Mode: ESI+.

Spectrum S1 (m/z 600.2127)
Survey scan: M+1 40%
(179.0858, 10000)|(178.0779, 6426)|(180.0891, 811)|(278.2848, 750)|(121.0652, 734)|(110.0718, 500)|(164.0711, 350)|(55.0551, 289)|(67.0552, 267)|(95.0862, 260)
Tentative composition C36H30N3O6+. Class: Fluorenes. Retention time: 14.1 min. CE 55.
Peaks:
  179.0858 = C14H11+
  178.0779 = C14H10+•
  121.0652 = C8H9O+
  110.0718 = C5H8N3+

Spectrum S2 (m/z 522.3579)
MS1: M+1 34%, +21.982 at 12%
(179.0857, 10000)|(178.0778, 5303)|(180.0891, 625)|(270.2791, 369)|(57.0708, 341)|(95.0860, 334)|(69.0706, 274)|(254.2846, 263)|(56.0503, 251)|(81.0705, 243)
Tentative composition C33H48NO4+. Retention time: 14.2 min. CE 55.
Peaks:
  179.0857 = C14H11+
  178.0778 = C14H10+•

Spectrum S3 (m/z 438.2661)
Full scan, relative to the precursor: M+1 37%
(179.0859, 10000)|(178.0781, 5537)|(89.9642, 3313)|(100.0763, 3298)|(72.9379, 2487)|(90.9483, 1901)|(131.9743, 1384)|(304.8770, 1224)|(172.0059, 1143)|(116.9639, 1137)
Fragments with one fitting formula: 100.0763 C5H10NO+. No formula scored well. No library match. Retention time: 14.2 min. CE 55.

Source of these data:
Organism: Bacteroides fragilis
MS platform: Thermo Q-Exactive HF
Study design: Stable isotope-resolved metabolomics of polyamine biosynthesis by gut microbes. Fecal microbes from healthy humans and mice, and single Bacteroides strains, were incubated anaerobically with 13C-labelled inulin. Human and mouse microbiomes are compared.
Sample: strain: ATCC 25285; treatment: 13C-labelled inulin tracer; method: Fmoc-derivatization-LC-HRMS; material: microbial cells; time: 24 h
Title: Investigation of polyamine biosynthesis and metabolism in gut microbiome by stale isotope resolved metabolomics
